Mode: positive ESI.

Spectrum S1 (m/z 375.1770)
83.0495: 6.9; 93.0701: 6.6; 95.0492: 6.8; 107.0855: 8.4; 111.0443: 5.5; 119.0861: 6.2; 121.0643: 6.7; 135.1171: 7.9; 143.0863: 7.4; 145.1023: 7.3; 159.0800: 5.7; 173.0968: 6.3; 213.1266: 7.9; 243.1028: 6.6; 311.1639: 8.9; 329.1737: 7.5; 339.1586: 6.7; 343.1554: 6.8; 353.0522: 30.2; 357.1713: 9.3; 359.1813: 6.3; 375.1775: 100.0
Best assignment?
Losses from the precursor: CH2O2 to 329.1737. Low-mass fragments fit 143.0863 C11H11+, 135.1171 C10H15+, 119.0861 C9H11+, 111.0443 C6H7O2+, 107.0855 C8H11+, 93.0701 C7H9+, 83.0495 C5H7O+. No formula scored well. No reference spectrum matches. Retention time: 6.8 min.

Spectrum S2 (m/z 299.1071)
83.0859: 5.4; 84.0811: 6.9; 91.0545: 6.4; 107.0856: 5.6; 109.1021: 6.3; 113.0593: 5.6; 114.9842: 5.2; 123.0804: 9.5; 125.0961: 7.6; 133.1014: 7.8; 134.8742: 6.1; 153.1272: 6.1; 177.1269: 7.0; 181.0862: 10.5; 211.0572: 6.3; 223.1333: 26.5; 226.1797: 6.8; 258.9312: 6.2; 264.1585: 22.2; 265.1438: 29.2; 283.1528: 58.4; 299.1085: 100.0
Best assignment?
Low-mass fragments fit 133.1014 C10H13+, 109.1021 C8H13+, 107.0856 C8H11+, 91.0545 C7H7+, 84.0811 C5H10N+, 83.0859 C6H11+. No formula scored well. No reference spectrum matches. Retention time: 6.8 min.

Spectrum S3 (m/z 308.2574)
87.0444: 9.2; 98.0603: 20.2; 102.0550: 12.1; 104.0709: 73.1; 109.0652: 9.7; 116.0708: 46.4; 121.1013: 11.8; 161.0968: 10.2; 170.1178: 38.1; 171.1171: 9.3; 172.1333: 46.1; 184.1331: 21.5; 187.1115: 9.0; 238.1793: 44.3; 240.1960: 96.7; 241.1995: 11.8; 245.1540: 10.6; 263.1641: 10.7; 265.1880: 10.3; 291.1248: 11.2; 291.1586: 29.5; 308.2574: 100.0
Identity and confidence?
Best ion formula, uncertain: C19H34NO2+. Retention time: 6.9 min.
Assigned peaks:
m/z 87.0444 C4H7O2+
m/z 98.0603 C5H8NO+
m/z 102.0550 C4H8NO2+
m/z 104.0709 C4H10NO2+
m/z 109.0652 C7H9O+
m/z 116.0708 C5H10NO2+
m/z 121.1013 C9H13+
m/z 161.0968 C11H13O+
m/z 170.1178 C9H16NO2+
m/z 172.1333 C9H18NO2+
m/z 184.1331 C10H18NO2+
m/z 238.1793 C14H24NO2+ (C5H10 lost)
m/z 240.1960 C14H26NO2+ (C5H8 lost)
m/z 308.2574 C19H34NO2+ precursor

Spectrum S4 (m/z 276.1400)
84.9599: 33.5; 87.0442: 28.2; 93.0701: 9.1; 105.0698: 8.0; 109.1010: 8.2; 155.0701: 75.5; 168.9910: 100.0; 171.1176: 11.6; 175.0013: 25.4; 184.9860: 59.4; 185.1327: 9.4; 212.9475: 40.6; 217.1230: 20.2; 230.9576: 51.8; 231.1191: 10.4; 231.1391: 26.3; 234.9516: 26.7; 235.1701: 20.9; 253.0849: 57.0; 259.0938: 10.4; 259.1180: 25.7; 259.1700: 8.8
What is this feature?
Losses from the precursor: CH3NO to 231.1191. Low-mass fragments fit 109.1010 C8H13+, 105.0698 C8H9+, 93.0701 C7H9+. No formula scored well. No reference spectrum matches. Retention time: 6.9 min.

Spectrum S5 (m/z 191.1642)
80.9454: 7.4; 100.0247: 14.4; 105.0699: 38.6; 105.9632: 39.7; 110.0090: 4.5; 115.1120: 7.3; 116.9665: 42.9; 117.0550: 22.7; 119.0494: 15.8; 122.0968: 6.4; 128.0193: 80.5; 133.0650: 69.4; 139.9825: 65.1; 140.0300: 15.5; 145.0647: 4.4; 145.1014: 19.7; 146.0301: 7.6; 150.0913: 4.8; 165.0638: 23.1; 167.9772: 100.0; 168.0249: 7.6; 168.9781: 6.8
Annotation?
Best ion formula, uncertain: C10H23O3+. This scan alone may not settle the call. Much of the strong signal is not assigned to this ion. Retention time: 6.9 min.

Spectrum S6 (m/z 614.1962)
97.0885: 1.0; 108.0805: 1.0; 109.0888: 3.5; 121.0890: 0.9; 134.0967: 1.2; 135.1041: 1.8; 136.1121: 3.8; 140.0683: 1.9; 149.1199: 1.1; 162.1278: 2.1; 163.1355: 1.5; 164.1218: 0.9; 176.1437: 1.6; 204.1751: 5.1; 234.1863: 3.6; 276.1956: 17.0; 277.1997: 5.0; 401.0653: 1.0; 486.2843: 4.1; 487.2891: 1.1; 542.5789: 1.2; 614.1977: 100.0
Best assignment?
Low-mass fragments fit 162.1278 C11H16N+, 136.1121 C9H14N+, 134.0967 C9H12N+, 108.0805 C7H10N+. No formula scored well. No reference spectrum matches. Retention time: 6.8 min.

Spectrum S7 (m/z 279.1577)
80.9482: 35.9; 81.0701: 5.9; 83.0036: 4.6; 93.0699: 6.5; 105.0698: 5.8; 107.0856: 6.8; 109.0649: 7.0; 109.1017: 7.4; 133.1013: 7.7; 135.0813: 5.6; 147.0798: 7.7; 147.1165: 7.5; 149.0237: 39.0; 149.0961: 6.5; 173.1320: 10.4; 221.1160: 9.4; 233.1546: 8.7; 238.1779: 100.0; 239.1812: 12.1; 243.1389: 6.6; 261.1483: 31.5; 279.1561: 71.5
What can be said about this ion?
Losses from the precursor: H2O to 261.1483. Low-mass fragments fit 173.1320 C13H17+, 147.1165 C11H15+, 133.1013 C10H13+, 109.1017 C8H13+, 107.0856 C8H11+, 105.0698 C8H9+, 93.0699 C7H9+, 81.0701 C6H9+. No formula scored well. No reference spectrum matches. Retention time: 6.8 min.

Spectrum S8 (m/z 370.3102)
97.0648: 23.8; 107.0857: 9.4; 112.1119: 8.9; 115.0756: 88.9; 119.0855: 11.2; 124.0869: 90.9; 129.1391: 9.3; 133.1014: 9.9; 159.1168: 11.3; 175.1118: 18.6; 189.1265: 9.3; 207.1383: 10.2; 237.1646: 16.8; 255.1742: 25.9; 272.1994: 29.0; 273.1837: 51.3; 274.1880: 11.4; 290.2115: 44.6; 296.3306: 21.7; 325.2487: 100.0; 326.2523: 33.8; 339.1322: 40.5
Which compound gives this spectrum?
Low-mass fragments fit 159.1168 C12H15+, 133.1014 C10H13+, 129.1391 C7H17N2+, 119.0855 C9H11+, 112.1119 C7H14N+, 107.0857 C8H11+. No formula scored well. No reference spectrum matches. Retention time: 7.0 min.

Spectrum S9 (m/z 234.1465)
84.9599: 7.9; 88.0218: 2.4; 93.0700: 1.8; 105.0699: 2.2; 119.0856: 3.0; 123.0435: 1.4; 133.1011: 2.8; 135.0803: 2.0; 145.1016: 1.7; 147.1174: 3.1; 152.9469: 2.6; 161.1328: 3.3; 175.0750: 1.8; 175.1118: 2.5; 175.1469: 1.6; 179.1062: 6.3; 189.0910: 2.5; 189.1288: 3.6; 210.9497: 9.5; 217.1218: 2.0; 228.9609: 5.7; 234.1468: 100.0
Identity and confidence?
Best ion formula, uncertain: C12H21NNaO2+. This ion alone may not settle the call. Retention time: 6.9 min.

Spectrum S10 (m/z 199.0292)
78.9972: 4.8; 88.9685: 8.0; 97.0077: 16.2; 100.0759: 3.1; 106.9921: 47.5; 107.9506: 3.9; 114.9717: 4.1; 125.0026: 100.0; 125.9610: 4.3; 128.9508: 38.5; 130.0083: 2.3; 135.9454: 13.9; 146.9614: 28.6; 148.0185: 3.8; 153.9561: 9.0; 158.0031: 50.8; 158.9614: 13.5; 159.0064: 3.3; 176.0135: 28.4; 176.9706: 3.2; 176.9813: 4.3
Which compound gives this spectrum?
Reads as inorganic or metal-containing ion. This scan alone may not settle the call. Retention time: 6.9 min.

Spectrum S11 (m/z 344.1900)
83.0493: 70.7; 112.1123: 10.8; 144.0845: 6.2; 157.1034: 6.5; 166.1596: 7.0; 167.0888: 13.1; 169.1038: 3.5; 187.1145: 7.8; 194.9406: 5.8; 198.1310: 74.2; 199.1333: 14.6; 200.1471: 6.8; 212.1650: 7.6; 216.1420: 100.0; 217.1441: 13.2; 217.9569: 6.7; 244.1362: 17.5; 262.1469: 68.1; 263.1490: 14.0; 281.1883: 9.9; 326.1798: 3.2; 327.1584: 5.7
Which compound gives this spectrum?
Likely formula C17H29NO4S ([M+H]+, ion C17H30NO4S+). Retention time: 6.7 min.
Assigned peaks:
m/z 83.0493 C5H7O+
m/z 112.1123 C7H14N+
m/z 144.0845 C7H14NS+
m/z 166.1596 C11H20N+
m/z 167.0888 C10H15S+
m/z 187.1145 C10H19OS+
m/z 198.1310 C11H20NS+
m/z 200.1471 C11H22NS+
m/z 212.1650 C12H22NO2+
m/z 216.1420 C11H22NOS+
m/z 244.1362 C12H22NO2S+
m/z 262.1469 C12H24NO3S+ (C5H6O lost)

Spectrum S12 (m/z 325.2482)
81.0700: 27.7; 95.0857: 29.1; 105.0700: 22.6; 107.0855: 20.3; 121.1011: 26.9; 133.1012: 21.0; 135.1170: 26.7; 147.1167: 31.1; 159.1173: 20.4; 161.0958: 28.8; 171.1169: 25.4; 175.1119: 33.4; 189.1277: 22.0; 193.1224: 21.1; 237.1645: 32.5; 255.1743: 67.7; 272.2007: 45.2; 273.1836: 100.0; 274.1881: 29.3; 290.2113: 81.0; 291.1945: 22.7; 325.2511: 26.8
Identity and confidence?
Best ion formula, uncertain: C18H33N2O3+. This spectrum alone may not be enough to confirm it. Retention time: 7.0 min.
Assigned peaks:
m/z 81.0700 C6H9+
m/z 95.0857 C7H11+
m/z 105.0700 C8H9+
m/z 107.0855 C8H11+
m/z 121.1011 C9H13+
m/z 133.1012 C10H13+
m/z 135.1170 C10H15+
m/z 147.1167 C11H15+
m/z 159.1173 C12H15+
m/z 161.0958 C11H13O+
m/z 171.1169 C13H15+
m/z 175.1119 C12H15O+
m/z 193.1224 C12H17O2+
m/z 272.2007 C18H26NO+ (2 H2O + NH3 lost)
m/z 290.2113 C18H28NO2+ (H2O + NH3 lost)
m/z 325.2511 C18H33N2O3+ precursor

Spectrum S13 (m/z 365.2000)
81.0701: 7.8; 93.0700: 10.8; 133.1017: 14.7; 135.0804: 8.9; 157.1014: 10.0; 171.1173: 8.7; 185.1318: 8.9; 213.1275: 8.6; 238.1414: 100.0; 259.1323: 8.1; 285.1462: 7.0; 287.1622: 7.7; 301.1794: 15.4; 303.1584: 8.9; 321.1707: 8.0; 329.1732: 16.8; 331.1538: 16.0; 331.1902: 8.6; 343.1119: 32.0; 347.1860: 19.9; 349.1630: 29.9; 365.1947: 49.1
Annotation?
Low-mass fragments fit 171.1173 C13H15+, 157.1014 C12H13+, 133.1017 C10H13+, 93.0700 C7H9+, 81.0701 C6H9+. No formula scored well. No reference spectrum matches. Retention time: 7.0 min.

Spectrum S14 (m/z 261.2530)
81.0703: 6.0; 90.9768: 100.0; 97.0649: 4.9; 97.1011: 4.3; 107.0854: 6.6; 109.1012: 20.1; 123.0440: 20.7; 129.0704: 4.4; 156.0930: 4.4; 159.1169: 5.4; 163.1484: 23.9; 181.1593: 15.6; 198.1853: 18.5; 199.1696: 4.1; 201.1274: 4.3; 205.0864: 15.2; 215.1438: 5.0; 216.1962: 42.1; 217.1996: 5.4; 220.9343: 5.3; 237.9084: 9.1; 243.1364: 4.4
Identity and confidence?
Losses from the precursor: C2H7N to 216.1962. No formula scored well. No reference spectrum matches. Retention time: 6.8 min.

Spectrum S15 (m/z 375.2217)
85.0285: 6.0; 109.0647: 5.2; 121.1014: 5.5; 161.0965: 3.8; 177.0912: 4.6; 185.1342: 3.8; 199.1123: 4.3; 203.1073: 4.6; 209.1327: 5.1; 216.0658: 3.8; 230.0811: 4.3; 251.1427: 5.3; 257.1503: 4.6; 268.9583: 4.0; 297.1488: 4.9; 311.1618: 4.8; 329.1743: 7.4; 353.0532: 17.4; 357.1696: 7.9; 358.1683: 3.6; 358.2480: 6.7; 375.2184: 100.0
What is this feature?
Low-mass fragments fit 121.1014 C9H13+, 85.0285 C4H5O2+. No formula scored well. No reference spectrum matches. Retention time: 6.8 min.

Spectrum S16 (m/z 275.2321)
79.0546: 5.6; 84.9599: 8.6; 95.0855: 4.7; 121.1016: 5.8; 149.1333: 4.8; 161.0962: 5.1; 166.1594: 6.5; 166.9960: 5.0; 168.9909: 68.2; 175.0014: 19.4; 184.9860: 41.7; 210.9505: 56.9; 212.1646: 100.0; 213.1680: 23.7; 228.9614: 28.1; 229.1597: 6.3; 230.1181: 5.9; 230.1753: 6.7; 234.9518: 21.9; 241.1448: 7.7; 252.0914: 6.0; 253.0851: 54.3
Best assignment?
No formula scored well. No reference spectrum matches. Retention time: 6.7 min.

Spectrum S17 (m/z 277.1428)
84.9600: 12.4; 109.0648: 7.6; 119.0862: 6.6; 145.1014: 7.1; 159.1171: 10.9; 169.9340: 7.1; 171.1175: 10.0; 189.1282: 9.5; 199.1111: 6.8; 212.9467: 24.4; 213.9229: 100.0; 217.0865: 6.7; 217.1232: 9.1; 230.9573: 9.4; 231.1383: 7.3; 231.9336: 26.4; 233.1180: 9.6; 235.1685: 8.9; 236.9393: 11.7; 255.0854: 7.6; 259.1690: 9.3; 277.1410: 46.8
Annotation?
Best ion formula, uncertain: C16H21O4+. This scan alone may not settle the call. Much of the strong signal is not assigned to this ion. Retention time: 7.0 min.

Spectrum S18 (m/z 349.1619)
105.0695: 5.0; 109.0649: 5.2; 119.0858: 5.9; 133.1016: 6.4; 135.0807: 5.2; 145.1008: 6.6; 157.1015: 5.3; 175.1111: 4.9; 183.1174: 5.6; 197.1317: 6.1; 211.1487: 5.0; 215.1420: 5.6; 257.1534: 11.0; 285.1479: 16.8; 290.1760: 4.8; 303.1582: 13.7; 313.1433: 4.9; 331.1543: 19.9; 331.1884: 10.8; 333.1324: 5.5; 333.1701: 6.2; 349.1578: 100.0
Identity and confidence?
Losses from the precursor: CH2O2 to 303.1582, CH2O2 + H2O to 285.1479. Formula candidates: C19H25O6+, score 0.75. If right, neutral C19H24O6, [M+H]+. Assuming C19H25O6+: fragments: 333.1324 C18H21O6+, 331.1543 C19H23O5+, 313.1433 C19H21O4+, 303.1582 C18H23O4+, 285.1479 C18H21O3+, 257.1534 C17H21O2+, 215.1420 C15H19O+, 211.1487 C16H19+, 197.1317 C15H17+, 183.1174 C14H15+, 175.1111 C12H15O+, 157.1015 C12H13+, 145.1008 C11H13+, 135.0807 C9H11O+, 133.1016 C10H13+, 119.0858 C9H11+, 109.0649 C7H9O+, 105.0695 C8H9+. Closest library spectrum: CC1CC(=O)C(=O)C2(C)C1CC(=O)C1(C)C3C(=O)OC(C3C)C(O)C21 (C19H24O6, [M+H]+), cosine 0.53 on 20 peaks; too weak to name it. Retention time: 6.7 min.

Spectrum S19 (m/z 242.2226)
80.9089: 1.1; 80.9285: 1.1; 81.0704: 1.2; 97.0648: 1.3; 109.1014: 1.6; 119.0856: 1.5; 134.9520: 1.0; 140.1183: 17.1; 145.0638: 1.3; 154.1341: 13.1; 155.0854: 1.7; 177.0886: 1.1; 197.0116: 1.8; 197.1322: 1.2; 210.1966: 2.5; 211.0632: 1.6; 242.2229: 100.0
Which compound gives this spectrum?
Likely formula C13H27N3O ([M+H]+, ion C13H28N3O+). Retention time: 6.8 min.
Assigned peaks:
m/z 81.0704 C6H9+
m/z 97.0648 C6H9O+
m/z 109.1014 C8H13+
m/z 119.0856 C9H11+
m/z 140.1183 C7H14N3+
m/z 154.1341 C8H16N3+ (C5H12O lost)
m/z 210.1966 C12H24N3+ (CH4O lost)
m/z 242.2229 C13H28N3O+ precursor

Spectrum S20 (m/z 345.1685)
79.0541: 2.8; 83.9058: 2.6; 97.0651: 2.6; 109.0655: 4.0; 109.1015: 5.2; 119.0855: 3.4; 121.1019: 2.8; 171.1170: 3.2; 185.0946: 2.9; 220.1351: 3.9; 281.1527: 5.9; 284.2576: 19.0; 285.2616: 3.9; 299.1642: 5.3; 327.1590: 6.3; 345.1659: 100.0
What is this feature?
Losses from the precursor: H2O to 327.1590, CH2O2 to 299.1642, CH2O2 + H2O to 281.1527. Low-mass fragments fit 171.1170 C13H15+, 121.1019 C9H13+, 119.0855 C9H11+, 109.1015 C8H13+, 109.0655 C7H9O+, 97.0651 C6H9O+, 79.0541 C6H7+. No formula scored well. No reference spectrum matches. Retention time: 7.0 min.

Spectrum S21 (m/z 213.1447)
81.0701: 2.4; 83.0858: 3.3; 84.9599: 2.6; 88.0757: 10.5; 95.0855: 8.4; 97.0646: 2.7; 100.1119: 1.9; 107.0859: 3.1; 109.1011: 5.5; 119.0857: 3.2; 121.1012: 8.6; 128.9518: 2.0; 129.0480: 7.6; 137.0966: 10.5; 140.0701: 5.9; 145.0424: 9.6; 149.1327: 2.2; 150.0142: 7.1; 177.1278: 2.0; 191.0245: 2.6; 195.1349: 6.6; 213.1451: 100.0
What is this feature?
Best ion formula, uncertain: C10H22NaO3+. This ion alone may not settle the call. Retention time: 6.8 min.

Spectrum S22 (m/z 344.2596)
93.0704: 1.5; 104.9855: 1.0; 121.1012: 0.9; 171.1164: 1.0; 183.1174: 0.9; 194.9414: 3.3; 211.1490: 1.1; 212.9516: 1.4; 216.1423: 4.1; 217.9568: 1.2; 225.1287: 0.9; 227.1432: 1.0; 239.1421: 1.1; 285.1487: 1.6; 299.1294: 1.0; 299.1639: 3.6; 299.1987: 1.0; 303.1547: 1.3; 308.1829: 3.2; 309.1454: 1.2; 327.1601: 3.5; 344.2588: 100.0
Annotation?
Best ion formula, uncertain: C22H34NO2+. This spectrum alone may not be enough to confirm it. Retention time: 6.9 min.

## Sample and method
Source given for the study: environmental samples
Acquired on: Q Exactive
Preparation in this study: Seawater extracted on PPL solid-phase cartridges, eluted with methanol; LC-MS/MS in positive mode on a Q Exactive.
Sample: method: positive mode; material: seawater dissolved organic matter; extract: PPL solid-phase extraction
Project: Marine DOM Hawaii K-Bay Survey
Tags: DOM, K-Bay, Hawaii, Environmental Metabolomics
